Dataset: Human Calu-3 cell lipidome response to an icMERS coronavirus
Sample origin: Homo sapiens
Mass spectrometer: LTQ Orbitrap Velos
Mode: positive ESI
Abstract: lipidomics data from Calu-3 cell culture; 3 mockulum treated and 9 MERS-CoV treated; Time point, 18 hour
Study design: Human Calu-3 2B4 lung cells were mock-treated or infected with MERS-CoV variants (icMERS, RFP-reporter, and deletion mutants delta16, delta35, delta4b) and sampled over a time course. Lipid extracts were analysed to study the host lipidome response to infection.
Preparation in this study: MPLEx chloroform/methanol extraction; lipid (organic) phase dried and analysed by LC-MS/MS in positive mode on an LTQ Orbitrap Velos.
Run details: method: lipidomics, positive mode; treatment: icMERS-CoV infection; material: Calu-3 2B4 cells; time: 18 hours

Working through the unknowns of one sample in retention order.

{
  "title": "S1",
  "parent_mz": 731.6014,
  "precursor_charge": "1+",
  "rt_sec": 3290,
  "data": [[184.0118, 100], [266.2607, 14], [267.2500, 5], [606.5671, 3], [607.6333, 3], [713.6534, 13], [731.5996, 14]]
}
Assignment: Ion formula probably C41H84N2O6P+.

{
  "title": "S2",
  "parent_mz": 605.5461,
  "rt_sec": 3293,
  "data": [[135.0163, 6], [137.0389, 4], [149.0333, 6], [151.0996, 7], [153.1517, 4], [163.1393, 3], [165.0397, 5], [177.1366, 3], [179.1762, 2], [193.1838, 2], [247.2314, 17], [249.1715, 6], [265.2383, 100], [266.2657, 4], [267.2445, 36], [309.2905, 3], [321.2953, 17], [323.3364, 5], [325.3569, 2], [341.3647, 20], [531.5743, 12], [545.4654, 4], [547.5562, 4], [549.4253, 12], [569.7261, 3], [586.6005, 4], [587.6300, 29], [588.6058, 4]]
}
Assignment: Ion formula C39H73O4+; adduct and structure open. A better scan would help confirm this.

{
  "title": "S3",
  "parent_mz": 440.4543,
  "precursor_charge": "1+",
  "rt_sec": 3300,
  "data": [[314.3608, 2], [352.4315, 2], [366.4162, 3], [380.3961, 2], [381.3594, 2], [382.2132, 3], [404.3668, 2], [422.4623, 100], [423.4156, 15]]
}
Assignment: Ion formula probably C27H58N3O+. A better scan would help confirm this. Some main peaks are unassigned, so the spectrum may be mixed.

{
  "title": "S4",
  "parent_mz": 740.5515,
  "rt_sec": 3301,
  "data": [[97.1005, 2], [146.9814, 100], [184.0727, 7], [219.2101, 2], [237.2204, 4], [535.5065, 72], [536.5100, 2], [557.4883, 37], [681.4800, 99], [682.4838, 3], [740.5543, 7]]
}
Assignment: A weak lead: PC O-32:1, C40H80NO7P, [M+Na]+.
Peak formulas, by exact mass: m/z 740.5543 C40H80NNaO7P+ (precursor) | m/z 681.4800 C37H71NaO7P+ | m/z 557.4883 C35H66NaO3+ | m/z 146.9814 C2H5NaO4P+

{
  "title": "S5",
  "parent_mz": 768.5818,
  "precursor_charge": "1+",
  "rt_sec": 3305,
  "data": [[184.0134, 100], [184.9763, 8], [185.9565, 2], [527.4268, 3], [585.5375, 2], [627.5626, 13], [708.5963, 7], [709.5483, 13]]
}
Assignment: A weak lead: PC 36:2, C44H84NO8P, [M+H-H2O]+. A better scan would help confirm this.
Peak formulas, by exact mass: m/z 709.5483 C42H78O6P+

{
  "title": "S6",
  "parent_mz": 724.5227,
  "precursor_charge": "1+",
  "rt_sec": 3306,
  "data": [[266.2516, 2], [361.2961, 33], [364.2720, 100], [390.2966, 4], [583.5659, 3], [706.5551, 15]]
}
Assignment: Ion formula probably C41H75NO7P+. A better scan would help confirm this.
Peak formulas, by exact mass: m/z 361.2961 C23H39NO2+•

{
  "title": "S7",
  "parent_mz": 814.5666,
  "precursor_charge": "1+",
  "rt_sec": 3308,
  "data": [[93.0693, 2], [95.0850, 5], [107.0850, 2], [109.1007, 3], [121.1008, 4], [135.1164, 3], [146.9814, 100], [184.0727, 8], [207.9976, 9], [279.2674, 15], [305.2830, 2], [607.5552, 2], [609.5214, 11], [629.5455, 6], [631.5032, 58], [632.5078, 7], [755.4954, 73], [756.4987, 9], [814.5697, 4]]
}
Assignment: Likely the lipid PC O-38:6 (C46H82NO7P, [M+Na]+).
Peak formulas, by exact mass: m/z 814.5697 C46H82NNaO7P+ (precursor) | m/z 755.4954 C43H73NaO7P+ | m/z 279.2674 C19H35O+ | m/z 207.9976 C3H8NNaO6P+ | m/z 146.9814 C2H5NaO4P+ | m/z 121.1008 C9H13+ | m/z 95.0850 C7H11+

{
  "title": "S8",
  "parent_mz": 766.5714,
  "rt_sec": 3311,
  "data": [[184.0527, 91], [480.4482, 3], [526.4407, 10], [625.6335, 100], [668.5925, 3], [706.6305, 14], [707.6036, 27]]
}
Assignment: Ion formula probably C44H81NO7P+. A better scan would help confirm this.

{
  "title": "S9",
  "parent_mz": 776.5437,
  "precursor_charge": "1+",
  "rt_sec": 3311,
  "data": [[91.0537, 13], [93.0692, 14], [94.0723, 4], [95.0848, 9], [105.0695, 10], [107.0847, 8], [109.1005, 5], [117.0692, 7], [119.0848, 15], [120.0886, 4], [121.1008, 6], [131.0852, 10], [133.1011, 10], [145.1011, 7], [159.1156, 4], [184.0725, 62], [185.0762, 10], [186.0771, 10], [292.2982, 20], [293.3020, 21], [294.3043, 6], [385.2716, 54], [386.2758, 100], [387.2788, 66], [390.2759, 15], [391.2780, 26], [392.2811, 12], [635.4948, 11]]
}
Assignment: Ion formula probably C45H77NO7P+. What was isolated is the M+2 isotope of that ion.

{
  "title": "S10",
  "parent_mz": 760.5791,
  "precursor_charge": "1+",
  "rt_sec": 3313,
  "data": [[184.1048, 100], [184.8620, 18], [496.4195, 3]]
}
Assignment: Ion formula probably C42H83NO8P+. This ion alone may not settle the call. Some main peaks are unassigned, so the spectrum may be mixed.

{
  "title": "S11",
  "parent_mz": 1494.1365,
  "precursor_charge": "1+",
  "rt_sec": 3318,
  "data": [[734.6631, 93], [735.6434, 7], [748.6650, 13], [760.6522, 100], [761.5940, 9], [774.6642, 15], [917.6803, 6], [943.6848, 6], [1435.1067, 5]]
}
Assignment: Ion formula probably C80H164N2NaO16P2+. This ion alone may not settle the call. Some main peaks are unassigned, so the spectrum may be mixed.

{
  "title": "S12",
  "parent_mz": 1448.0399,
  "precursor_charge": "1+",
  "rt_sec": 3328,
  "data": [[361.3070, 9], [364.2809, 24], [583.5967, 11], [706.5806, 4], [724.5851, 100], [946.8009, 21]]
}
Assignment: Ion formula probably C82H149N2O14P2+. This ion alone may not settle the call. Some main peaks are unassigned, so the spectrum may be mixed.

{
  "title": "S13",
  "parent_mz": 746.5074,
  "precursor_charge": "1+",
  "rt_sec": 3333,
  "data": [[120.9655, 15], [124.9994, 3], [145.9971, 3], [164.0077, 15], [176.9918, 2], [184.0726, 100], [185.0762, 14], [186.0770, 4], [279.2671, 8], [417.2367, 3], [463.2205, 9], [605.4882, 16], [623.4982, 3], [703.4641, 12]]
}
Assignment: Ion formula probably C41H74NNaO7P+. Class: Glycerophospholipids. A better scan would help confirm this.
Peak formulas, by exact mass: m/z 703.4641 C39H69NaO7P+ | m/z 605.4882 C39H66NaO3+ | m/z 463.2205 C23H37NaO6P+ | m/z 279.2671 C19H35O+ | m/z 164.0077 C2H8NNaO4P+

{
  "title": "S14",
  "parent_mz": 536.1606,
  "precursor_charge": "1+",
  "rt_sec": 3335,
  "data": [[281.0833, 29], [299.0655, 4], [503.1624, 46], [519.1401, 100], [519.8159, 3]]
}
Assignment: Reads as siloxane background ion. A better scan would help confirm this.

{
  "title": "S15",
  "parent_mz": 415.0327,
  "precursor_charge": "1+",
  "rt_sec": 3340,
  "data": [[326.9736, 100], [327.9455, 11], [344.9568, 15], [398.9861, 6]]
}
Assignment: Reads as inorganic or metal-containing ion.

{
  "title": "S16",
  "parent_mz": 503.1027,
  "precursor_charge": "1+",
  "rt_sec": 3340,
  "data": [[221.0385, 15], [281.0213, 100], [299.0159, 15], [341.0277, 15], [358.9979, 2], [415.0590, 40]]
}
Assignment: Reads as siloxane background ion. A better scan would help confirm this.

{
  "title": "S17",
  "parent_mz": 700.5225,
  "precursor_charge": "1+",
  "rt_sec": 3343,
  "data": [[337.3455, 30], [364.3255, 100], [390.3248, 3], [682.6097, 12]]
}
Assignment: Ion formula C39H75NO7P+; adduct and structure open. Class: Glycerophospholipids. A better scan would help confirm this.
Peak formulas, by exact mass: m/z 337.3455 C23H45O+

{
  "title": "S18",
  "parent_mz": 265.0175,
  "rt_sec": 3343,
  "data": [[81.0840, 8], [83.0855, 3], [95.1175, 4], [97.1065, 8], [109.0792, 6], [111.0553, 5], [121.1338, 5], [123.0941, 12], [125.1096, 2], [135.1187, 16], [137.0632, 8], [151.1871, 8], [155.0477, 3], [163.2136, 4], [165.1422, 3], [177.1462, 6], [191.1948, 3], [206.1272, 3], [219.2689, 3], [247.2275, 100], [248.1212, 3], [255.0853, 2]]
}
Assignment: Reads as inorganic or metal-containing ion. A better scan would help confirm this.

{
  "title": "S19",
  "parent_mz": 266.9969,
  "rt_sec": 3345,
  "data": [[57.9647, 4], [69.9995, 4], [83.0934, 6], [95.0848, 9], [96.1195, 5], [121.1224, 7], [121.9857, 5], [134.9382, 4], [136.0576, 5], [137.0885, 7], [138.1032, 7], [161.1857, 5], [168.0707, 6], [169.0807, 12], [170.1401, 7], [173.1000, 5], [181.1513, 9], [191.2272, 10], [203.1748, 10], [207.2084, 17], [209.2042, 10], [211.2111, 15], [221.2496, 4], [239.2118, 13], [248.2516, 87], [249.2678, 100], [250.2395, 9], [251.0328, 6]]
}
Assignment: Reads as inorganic or metal-containing ion. A better scan would help confirm this.
